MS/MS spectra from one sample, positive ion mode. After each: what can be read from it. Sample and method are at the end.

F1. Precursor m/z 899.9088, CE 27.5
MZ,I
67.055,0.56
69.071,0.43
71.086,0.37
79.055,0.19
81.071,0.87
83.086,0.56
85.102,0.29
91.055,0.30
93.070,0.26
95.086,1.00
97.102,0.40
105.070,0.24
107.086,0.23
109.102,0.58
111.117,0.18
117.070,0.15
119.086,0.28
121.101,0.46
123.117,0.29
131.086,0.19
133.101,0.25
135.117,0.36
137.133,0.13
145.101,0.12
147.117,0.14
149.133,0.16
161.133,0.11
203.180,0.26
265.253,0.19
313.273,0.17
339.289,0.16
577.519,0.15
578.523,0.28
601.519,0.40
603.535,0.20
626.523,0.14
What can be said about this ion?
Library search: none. No formula scored well. Small ions: 145.101 C11H13+, 133.101 C10H13+, 131.086 C10H11+, 119.086 C9H11+, 117.070 C9H9+, 111.117 C8H15+, 109.102 C8H13+, 107.086 C8H11+, 105.070 C8H9+, 97.102 C7H13+, 95.086 C7H11+, 93.070 C7H9+, 91.055 C7H7+, 85.102 C6H13+, 83.086 C6H11+, 81.071 C6H9+, 79.055 C6H7+, 71.086 C5H11+, 69.071 C5H9+, 67.055 C5H7+. The spectrum may be mixed. Retention 20.5 min.

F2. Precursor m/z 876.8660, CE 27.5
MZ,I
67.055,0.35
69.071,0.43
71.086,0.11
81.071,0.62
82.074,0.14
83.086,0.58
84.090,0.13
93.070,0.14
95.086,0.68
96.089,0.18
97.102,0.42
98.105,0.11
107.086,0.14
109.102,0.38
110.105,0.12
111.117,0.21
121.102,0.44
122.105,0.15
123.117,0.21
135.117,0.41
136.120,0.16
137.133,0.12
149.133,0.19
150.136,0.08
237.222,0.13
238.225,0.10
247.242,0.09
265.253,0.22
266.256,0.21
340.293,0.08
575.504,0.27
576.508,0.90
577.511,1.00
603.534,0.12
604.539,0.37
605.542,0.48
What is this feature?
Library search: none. No formula scored well. Small ions: 111.117 C8H15+, 109.102 C8H13+, 107.086 C8H11+, 97.102 C7H13+, 95.086 C7H11+, 93.070 C7H9+, 83.086 C6H11+, 81.071 C6H9+, 71.086 C5H11+, 69.071 C5H9+, 67.055 C5H7+. The spectrum may be mixed. Retention 20.5 min.

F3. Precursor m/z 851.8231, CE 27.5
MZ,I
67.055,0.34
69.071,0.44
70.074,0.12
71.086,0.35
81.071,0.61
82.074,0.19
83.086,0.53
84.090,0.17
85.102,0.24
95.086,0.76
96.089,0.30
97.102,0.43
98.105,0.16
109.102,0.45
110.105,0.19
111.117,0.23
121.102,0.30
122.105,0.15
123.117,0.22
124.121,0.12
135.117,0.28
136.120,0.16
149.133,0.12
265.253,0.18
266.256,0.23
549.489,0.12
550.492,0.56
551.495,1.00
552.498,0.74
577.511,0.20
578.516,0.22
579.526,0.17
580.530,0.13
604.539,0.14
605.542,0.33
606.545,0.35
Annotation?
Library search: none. No formula scored well. Small ions: 111.117 C8H15+, 109.102 C8H13+, 97.102 C7H13+, 95.086 C7H11+, 85.102 C6H13+, 83.086 C6H11+, 81.071 C6H9+, 71.086 C5H11+, 69.071 C5H9+, 67.055 C5H7+. The spectrum may be mixed. Retention 20.4 min.

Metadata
Sample origin: Homo sapiens
Instrument: Thermo Q Exactive Orbitrap
Material: adipose tissue
Clinical group: healthy
Extract: hexane phase (neutral lipids)
Run details: extraction phase: HEX; sample source: Abdominal WAT; chromatography: Reversed phase; Thermo Accucore C18 (150 x 2.1mm,2.6um)
Study: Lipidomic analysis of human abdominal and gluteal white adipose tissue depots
